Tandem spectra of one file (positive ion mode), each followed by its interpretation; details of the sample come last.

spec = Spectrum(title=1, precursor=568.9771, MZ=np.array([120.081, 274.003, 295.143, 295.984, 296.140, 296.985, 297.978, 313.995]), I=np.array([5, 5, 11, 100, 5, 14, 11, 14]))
Reads as inorganic or metal-containing ion. tR 6.6 min.

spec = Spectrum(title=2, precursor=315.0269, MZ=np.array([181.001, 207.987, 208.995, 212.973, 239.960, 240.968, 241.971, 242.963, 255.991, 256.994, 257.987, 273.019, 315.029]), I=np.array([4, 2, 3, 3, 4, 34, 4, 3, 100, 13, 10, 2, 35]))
Tentatively 7-hydroxy-5,8-bis(methylsulanyl)-4H-1,4-benzothiazin-3-one, CSc1cc(O)c(SC)c2c1NC(=O)CS2 or a related isomer (C10H11NO2S3, [M+CH3CN+H]+). This ion alone may not settle the call. tR 6.4 min.
Peak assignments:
240.968 C9H7NOS3+•
255.991 C10H10NOS3+ (C2H5NO lost)
315.029 C12H15N2O2S3+ precursor

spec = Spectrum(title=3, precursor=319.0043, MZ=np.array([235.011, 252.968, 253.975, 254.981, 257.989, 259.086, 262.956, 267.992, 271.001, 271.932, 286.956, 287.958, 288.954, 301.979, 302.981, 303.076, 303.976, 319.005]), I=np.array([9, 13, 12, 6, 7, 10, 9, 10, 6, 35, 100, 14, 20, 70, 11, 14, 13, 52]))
Reads as inorganic or metal-containing ion. tR 5.8 min.

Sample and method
Organism: Burkholderia
Acquired on: impact
Medium: LB
Study: Burkholderia trimethoprim LB
Accession: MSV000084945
